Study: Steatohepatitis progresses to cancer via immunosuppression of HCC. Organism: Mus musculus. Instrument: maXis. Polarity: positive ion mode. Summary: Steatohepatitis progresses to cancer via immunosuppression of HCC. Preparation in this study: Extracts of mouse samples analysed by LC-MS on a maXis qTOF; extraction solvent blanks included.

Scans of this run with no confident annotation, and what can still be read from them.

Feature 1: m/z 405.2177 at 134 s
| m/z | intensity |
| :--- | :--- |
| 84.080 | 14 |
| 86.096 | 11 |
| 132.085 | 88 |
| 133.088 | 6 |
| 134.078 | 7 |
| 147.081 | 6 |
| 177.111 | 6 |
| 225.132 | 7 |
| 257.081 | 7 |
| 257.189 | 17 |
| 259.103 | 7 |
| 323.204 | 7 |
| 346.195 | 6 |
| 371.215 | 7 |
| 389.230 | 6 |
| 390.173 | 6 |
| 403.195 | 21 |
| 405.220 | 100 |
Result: By mass alone: 86.096 C5H12N+, 84.080 C5H10N+. No confident formula. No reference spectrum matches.

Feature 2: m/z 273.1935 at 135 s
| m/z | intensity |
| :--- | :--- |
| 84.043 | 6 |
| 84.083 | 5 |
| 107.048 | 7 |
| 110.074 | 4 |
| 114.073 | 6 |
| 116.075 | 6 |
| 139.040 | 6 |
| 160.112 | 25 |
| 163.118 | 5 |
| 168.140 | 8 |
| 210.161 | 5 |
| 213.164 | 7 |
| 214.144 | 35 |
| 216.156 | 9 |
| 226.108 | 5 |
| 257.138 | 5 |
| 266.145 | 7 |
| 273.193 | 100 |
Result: Likely formula C12H24N4O3 ([M+H]+, ion C12H25N4O3+). Class: Carboxylic acids and derivatives. This scan alone may not settle the call. (p = 0.93).
Ranked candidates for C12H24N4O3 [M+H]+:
CCC(C)C(NC(=O)CCCCNC(=N)N)C(=O)O (in silico), p=11%
CC(C)CC(NC(=O)CCCCNC(=N)N)C(=O)O (in silico), p=7%
none of these, p=82%

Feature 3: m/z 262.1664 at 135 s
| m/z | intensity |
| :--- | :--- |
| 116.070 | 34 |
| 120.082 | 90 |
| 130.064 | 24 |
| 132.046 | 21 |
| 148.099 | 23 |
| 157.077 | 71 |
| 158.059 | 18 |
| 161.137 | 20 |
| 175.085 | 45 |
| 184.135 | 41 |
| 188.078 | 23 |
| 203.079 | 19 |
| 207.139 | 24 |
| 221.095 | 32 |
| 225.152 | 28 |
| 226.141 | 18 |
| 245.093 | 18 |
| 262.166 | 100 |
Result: Composition C12H24NO5+; not identified further. This scan alone may not settle the call.

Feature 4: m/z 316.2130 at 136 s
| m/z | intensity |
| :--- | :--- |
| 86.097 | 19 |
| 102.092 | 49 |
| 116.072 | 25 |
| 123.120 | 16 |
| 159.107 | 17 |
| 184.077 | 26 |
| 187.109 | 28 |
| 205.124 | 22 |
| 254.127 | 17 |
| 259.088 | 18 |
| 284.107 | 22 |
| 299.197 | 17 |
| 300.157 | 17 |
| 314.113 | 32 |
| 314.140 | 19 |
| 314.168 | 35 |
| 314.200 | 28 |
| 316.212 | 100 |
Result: By mass alone: 116.072 C5H10NO2+, 86.097 C5H12N+. No confident formula. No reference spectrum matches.

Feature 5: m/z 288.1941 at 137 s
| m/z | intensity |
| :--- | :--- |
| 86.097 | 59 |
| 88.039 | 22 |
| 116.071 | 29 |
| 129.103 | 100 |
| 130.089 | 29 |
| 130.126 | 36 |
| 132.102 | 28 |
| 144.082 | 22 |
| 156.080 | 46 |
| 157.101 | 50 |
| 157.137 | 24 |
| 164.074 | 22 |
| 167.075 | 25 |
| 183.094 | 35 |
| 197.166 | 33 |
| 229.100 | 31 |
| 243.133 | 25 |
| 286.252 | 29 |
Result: Likely formula C13H25N3O4 ([M+H]+, ion C13H26N3O4+). This scan alone may not settle the call. (p = 0.75).
Ranked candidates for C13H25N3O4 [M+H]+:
Gly-Val-Leu, CC(C)CC(NC(=O)C(NC(=O)CN)C(C)C)C(=O)O, p=10%
Val-Gly-Ile, CCC(C)C(NC(=O)CNC(=O)C(N)C(C)C)C(=O)O, p=5%
Gly-Val-Ile, CCC(C)C(NC(=O)C(NC(=O)CN)C(C)C)C(=O)O, p=3%
none of these, p=82%

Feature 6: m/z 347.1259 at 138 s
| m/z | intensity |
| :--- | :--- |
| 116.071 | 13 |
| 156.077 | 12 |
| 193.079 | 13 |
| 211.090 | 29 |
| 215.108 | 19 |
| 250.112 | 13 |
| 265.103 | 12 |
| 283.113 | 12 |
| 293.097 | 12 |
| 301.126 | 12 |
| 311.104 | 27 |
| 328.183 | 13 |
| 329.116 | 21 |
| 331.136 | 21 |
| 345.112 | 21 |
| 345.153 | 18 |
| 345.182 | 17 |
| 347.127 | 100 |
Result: Precursor loses H2O to 329.116, 2 H2O to 311.104, 3 H2O to 293.097. Ion formula probably C17H19N2O6+. This scan alone may not settle the call.

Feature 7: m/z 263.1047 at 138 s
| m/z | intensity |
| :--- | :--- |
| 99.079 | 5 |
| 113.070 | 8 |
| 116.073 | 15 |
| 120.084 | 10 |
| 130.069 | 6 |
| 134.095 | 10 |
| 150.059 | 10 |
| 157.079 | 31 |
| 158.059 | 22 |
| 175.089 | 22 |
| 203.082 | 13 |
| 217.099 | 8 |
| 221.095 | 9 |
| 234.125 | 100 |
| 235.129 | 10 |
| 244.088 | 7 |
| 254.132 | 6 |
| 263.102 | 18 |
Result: Composition C13H15N2O4+; not identified further. This scan alone may not settle the call. Some main peaks are unassigned, so the spectrum may be mixed.

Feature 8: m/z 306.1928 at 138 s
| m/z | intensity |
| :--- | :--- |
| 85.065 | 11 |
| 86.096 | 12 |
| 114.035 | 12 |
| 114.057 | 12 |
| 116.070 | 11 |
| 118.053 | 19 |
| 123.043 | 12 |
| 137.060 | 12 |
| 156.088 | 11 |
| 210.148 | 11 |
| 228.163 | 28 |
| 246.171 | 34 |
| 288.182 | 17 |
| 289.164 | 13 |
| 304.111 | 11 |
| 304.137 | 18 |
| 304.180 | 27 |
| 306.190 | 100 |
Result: Precursor loses H2O to 288.182, C2H4O2 to 246.171. By mass alone: 116.070 C5H10NO2+, 86.096 C5H12N+. No confident formula. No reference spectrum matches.

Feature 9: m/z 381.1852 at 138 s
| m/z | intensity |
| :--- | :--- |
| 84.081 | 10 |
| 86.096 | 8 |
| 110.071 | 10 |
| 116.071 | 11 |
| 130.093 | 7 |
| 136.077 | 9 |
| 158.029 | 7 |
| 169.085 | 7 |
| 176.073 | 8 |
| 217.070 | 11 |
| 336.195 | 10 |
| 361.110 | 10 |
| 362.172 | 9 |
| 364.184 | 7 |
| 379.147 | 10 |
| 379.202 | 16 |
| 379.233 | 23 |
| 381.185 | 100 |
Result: By mass alone: 116.071 C5H10NO2+, 86.096 C5H12N+, 84.081 C5H10N+. No confident formula. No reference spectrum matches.

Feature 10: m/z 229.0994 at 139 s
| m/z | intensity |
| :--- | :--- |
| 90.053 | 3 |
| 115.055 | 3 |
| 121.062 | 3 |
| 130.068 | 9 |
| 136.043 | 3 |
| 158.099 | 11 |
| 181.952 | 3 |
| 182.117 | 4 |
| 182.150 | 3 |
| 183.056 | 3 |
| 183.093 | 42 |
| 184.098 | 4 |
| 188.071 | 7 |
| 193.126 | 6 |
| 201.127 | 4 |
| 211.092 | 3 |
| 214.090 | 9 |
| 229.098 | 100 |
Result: Precursor loses CH2O2 to 183.093. [M+H]+ of C13H12N2O2; best candidate, uncertain: CC1=NC(C(=O)O)Cc2c1[nH]c1ccccc21. This scan alone may not settle the call. (p = 0.56).
Ranked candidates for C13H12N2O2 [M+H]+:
CC1=NC(C(=O)O)Cc2c1[nH]c1ccccc21, p=56%
none of these, p=44%

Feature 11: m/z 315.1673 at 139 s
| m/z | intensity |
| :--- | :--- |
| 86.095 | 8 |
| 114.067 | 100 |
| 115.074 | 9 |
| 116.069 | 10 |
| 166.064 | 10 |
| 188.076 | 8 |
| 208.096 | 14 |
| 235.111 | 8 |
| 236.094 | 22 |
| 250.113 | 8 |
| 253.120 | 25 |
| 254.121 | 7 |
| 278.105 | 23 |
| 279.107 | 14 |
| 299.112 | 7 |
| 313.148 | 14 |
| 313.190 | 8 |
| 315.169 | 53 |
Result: By mass alone: 86.095 C5H12N+. No confident formula. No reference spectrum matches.

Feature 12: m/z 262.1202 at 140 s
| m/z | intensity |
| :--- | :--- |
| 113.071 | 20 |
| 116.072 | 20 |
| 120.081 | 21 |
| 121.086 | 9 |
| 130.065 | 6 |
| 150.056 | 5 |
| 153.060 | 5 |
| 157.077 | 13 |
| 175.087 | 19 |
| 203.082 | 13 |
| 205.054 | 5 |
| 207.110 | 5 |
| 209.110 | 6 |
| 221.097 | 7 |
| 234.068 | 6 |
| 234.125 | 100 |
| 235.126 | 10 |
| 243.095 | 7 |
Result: Precursor loses CO to 234.125. Ion formula probably C13H16N3O3+. This scan alone may not settle the call. (p = 0.64).
Ranked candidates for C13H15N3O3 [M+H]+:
Glycyl-tryptophan, NCC(=O)NC(Cc1c[nH]c2ccccc12)C(=O)O, p=35%
none of these, p=65%

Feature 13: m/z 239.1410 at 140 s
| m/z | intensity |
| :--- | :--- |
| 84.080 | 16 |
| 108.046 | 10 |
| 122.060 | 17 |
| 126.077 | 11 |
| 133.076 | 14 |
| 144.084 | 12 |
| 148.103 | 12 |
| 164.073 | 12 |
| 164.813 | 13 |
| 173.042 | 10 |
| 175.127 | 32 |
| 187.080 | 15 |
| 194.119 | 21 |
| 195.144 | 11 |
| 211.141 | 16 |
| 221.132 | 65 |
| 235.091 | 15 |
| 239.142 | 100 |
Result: Precursor loses H2O to 221.132, CH3NO to 194.119. Composition C12H19N2O3+; not identified further. This scan alone may not settle the call.

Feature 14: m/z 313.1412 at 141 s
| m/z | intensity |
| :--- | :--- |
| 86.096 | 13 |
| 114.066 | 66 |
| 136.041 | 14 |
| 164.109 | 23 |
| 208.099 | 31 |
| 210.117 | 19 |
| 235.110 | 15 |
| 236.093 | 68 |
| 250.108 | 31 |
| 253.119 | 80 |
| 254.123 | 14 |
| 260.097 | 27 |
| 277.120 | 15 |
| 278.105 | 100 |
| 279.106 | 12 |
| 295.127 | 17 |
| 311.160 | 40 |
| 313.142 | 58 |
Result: Precursor loses H2O + NH3 to 278.105, 2 H2O to 277.120, C2H4O2 to 253.119. Ion formula probably C14H21N2O6+. (p = 0.80)

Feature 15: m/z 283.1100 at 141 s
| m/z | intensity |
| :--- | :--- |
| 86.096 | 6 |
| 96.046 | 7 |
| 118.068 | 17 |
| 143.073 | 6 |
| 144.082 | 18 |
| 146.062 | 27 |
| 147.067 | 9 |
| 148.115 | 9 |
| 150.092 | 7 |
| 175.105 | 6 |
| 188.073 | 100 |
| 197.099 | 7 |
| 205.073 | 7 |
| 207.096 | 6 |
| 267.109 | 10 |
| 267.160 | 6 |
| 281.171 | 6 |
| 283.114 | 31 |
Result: Likely formula C16H14N2O3 ([M+H]+, ion C16H15N2O3+). This scan alone may not settle the call. (p = 0.90)

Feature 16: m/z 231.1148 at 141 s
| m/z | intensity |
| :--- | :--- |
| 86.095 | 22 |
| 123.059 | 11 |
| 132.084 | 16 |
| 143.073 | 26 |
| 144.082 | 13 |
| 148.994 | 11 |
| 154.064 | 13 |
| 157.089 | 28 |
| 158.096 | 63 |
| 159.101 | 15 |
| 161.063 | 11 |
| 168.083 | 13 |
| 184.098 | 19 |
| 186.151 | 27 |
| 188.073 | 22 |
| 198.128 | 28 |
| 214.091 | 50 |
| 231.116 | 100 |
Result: By mass alone: 144.082 C10H10N+, 86.095 C5H12N+. No confident formula. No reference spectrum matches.

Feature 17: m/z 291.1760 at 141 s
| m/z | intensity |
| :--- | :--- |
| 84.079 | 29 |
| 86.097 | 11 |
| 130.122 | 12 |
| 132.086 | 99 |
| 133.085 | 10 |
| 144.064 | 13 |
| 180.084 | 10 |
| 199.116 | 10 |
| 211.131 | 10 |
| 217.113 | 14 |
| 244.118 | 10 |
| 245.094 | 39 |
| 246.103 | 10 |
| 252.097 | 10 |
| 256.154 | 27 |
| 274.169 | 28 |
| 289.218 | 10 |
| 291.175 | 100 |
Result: Ion formula probably C13H27N2O3S+. This scan alone may not settle the call.

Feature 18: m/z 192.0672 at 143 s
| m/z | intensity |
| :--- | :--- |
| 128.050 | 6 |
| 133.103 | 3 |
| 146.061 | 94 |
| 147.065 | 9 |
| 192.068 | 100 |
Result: Precursor loses CH2O2 to 146.061. By mass alone: 128.050 C9H6N+. Formula candidates: C10H10NO3+ 0.81. If right, neutral C10H9NO3, [M+H]+. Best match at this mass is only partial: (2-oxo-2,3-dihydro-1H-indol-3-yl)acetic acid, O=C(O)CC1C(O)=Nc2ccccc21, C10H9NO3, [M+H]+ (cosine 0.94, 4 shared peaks).

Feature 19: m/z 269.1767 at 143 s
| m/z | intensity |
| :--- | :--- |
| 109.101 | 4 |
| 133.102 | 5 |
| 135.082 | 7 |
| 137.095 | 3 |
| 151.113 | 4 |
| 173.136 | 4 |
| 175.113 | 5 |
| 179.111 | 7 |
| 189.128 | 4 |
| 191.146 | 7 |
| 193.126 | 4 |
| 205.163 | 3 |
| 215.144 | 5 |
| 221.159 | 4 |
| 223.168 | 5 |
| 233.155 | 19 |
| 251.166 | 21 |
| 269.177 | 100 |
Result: Precursor loses H2O to 251.166, 2 H2O to 233.155, 3 H2O to 215.144. Likely formula C15H24O4 ([M+H]+, ion C15H25O4+). (p = 0.83).
Ranked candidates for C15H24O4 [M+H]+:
Deoxydihydro-artemisinin, CC1CCC2C(C)C(O)OC3OC4(C)CCC1C32O4, p=10%
CC1CCC2C(C)COC3OC4(C)CCC1C32OO4, p=3%
none of these, p=87%

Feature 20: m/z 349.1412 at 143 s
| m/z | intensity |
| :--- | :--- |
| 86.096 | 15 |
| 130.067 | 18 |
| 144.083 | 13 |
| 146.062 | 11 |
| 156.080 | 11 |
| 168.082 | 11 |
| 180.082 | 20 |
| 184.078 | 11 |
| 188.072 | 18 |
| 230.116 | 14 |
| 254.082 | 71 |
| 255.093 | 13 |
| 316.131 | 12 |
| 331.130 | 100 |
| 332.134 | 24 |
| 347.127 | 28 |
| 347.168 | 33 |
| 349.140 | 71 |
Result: Precursor loses H2O to 331.130, C8H13NO5 to 146.062. Ion formula probably C17H21N2O6+. This scan alone may not settle the call. (p = 0.79)

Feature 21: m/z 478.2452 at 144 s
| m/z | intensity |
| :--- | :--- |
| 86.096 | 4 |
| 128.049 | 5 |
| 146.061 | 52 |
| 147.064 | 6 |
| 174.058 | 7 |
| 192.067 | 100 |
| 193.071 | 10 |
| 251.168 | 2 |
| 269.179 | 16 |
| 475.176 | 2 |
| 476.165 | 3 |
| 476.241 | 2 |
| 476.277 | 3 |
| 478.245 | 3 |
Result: Ion formula probably C25H36NO8+. (p = 0.61)

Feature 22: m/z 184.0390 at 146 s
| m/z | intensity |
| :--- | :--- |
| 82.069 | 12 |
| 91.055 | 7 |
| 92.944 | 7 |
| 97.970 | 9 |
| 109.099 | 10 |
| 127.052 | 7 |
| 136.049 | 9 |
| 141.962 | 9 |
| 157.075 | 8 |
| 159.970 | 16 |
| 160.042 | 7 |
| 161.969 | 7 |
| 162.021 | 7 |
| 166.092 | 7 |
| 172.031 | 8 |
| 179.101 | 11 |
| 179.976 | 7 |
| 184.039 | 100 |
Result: By mass alone: 91.055 C7H7+. No confident formula. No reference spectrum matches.

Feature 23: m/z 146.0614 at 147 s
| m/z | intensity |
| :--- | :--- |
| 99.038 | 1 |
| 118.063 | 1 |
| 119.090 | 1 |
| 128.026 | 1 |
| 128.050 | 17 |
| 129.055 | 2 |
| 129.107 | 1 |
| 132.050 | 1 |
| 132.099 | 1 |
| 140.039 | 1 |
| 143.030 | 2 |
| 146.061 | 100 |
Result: Precursor loses H2O to 128.050. Ion formula probably C9H8NO+. This scan alone may not settle the call. (p = 0.83)

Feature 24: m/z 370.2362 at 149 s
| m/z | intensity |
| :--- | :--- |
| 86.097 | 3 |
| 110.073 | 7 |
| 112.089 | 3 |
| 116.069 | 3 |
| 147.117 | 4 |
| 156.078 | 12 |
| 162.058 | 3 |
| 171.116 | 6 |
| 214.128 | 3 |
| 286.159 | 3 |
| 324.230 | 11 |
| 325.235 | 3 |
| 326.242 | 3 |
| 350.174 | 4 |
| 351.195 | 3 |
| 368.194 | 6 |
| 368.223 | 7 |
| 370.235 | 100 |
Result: Precursor loses CH2O2 to 324.230. Ion formula probably C18H32N3O5+. This scan alone may not settle the call.

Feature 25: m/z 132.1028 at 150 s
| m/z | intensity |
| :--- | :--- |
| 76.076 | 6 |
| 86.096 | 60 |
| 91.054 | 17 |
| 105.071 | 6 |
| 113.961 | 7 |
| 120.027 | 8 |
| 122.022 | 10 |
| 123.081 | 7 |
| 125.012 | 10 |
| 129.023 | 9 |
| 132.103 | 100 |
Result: Tentatively Leucine, CC(C)CC(N)C(=O)O or a related isomer (C6H13NO2, [M+H]+).
